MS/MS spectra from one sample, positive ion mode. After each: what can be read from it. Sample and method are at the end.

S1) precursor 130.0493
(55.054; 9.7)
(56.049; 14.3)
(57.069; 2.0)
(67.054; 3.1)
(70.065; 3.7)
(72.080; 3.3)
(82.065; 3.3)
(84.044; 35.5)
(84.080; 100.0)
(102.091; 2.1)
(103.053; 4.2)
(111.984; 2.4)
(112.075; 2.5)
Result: The ion is C5H8NO3+. Possibly formed in the source. Some main peaks are unassigned, so the spectrum may be mixed. Retention time: 168 s.

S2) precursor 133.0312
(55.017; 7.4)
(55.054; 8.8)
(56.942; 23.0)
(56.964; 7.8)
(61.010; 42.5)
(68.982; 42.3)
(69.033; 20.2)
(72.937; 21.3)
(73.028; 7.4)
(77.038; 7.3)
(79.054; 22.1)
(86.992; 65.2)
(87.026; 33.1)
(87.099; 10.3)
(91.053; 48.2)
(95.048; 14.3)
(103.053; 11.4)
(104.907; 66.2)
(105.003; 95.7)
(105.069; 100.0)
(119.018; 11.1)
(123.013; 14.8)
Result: Ion formula probably C5H9O2S+. This ion alone may not settle the call. Some main peaks are unassigned, so the spectrum may be mixed. Retention time: 169 s.

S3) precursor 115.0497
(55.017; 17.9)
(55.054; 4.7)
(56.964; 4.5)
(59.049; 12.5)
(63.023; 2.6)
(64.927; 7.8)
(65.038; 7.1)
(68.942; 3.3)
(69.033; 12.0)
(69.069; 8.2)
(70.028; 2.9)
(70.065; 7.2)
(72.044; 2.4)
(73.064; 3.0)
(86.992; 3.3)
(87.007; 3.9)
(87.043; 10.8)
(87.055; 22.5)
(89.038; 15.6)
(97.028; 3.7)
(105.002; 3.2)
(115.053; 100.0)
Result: Neutral losses: CO to 87.055, HNCO to 72.044, CH3NO to 70.028. By mass alone: 87.055 C3H7N2O+, 87.043 C4H7O2+, 72.044 C3H6NO+, 70.028 C3H4NO+, 69.033 C4H5O+, 65.038 C5H5+, 63.023 C5H3+, 59.049 C3H7O+, 55.017 C3H3O+. Retention time: 169 s.

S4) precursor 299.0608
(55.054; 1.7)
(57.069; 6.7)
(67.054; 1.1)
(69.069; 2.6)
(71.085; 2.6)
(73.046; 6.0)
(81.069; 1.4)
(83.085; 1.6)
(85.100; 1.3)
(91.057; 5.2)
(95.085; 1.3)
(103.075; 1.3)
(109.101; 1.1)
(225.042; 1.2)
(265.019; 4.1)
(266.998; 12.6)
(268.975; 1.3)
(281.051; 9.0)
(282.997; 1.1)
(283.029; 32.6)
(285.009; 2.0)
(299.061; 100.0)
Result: By mass alone: 83.085 C6H11+, 71.085 C5H11+, 69.069 C5H9+, 57.069 C4H9+, 55.054 C4H7+. Retention time: 170 s.

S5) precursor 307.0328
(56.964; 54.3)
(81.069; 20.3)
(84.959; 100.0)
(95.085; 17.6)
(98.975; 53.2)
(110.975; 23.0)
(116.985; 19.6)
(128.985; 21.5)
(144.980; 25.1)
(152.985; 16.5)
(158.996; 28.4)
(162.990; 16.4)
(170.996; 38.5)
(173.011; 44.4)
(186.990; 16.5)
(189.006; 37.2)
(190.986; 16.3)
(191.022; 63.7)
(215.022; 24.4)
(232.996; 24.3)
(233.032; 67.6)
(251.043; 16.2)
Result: Reads as calcium adduct ion (CaC9H15O9+). Retention time: 170 s.

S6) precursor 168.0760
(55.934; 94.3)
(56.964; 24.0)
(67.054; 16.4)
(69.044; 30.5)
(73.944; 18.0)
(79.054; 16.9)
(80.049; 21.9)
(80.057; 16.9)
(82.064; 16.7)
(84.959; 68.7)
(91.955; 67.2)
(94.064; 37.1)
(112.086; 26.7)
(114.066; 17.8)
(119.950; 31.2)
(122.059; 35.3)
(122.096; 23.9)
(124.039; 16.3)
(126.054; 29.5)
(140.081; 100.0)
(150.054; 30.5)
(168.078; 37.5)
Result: Ion formula probably C7H10N3O2+. This scan alone may not settle the call. Retention time: 172 s.

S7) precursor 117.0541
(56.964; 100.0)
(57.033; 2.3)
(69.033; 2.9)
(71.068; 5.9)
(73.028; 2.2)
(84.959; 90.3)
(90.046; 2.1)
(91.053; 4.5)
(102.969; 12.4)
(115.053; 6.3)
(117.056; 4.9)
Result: Ion formula probably C5H9O3+. This spectrum alone may not be enough to confirm it. Some main peaks are unassigned, so the spectrum may be mixed. Retention time: 172 s.

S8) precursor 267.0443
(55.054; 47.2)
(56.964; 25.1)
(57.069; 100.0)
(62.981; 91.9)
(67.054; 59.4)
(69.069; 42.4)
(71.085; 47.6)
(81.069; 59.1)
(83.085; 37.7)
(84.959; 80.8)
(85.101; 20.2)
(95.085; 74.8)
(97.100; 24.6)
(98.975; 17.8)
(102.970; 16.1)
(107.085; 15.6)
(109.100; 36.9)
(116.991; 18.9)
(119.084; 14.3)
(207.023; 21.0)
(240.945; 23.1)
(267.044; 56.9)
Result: Neutral losses: C2H4O2 to 207.023. By mass alone: 81.069 C6H9+, 69.069 C5H9+, 67.054 C5H7+, 57.069 C4H9+, 55.054 C4H7+. Retention time: 173 s.

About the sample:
Species: Homo sapiens
Mass spectrometer: Orbitrap Fusion Lumos
Preparation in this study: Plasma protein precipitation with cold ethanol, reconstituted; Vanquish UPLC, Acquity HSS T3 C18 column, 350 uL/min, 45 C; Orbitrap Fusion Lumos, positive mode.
Material: plasma (NIST SRM 1950)
Method: C18 HSS T3, positive mode
Extract: cold ethanol protein precipitation
Study: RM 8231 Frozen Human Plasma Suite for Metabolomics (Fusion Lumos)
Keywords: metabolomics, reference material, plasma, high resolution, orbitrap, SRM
